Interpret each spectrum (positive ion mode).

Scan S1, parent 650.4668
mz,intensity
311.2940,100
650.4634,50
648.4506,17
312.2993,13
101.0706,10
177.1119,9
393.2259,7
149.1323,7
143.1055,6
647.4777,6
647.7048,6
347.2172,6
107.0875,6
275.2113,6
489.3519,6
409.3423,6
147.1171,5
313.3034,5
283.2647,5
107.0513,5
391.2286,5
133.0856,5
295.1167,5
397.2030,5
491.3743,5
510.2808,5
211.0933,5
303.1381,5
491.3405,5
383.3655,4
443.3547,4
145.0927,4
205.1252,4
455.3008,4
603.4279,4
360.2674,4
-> Low-mass fragments fit 149.1323 C11H17+, 147.1171 C11H15+, 101.0706 C4H9N2O+. RT = 515 s

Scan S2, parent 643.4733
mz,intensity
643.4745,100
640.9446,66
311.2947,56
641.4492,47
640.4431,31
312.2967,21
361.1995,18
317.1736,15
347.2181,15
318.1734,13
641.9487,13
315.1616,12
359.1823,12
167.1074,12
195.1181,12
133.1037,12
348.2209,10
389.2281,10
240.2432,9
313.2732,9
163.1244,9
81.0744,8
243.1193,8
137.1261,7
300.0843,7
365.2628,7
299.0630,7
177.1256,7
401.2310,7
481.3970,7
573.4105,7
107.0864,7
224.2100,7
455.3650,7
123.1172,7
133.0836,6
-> Low-mass fragments fit 123.1172 C9H15+, 107.0864 C8H11+. RT = 515 s

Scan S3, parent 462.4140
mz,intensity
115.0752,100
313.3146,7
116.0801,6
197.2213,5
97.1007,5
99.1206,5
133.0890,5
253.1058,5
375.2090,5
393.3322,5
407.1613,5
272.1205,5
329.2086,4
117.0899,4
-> Low-mass fragments fit 97.1007 C7H13+. Candidate ion formulas, none certain: C26H56NO5+, score 0.41. RT = 536 s

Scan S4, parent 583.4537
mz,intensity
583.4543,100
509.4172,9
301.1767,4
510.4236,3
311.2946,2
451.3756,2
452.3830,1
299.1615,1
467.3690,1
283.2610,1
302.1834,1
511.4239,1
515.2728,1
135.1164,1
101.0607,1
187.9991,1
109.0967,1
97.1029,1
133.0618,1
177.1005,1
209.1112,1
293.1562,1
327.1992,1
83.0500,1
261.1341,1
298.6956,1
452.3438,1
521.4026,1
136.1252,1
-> Low-mass fragments fit 135.1164 C10H15+, 101.0607 C5H9O2+, 83.0500 C5H7O+. RT = 553 s

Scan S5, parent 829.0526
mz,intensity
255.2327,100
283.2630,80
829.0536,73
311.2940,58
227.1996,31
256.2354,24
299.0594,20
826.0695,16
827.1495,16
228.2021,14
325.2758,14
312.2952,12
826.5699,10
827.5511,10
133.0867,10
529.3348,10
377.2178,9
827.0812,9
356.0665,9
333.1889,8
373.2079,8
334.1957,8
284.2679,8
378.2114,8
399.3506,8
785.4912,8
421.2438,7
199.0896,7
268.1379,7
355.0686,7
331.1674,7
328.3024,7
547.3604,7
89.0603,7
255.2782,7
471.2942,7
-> Low-mass fragments fit 89.0603 C4H9O2+. RT = 568 s

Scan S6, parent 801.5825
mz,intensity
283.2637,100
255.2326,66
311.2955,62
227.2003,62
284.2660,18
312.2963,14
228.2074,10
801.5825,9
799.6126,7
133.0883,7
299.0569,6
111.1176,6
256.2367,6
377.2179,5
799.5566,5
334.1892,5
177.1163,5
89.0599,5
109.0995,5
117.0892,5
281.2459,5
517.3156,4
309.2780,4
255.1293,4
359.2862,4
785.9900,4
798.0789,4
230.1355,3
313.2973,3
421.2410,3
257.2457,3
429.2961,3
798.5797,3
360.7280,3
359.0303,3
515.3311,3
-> Low-mass fragments fit 111.1176 C8H15+, 89.0599 C4H9O2+. RT = 570 s

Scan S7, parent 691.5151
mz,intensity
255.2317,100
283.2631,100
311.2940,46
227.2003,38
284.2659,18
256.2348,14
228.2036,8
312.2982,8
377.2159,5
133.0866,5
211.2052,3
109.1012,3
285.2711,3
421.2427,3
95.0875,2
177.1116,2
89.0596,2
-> Candidate ion formulas, none certain: C41H71O8+, score 0.54. Top candidate: [M+H]+ of C41H70O8. If C41H71O8+: peaks explained: 377.2159 C18H33O8+, 255.2317 C16H31O2+, 227.2003 C14H27O2+. RT = 577 s

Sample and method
Species: Homo sapiens
Mass spectrometer: maXis
Study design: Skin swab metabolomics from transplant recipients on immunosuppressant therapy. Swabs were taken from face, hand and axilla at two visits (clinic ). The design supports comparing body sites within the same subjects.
Sample metadata: material: face skin swab; time: lab visit; method: reverse phase C18, ESI positive, maXis Impact HD; treatment: immunosuppressant therapy after organ transplant; clinical group: transplant recipients, chronic illness; side: Right; extract: methanol 100%
Study: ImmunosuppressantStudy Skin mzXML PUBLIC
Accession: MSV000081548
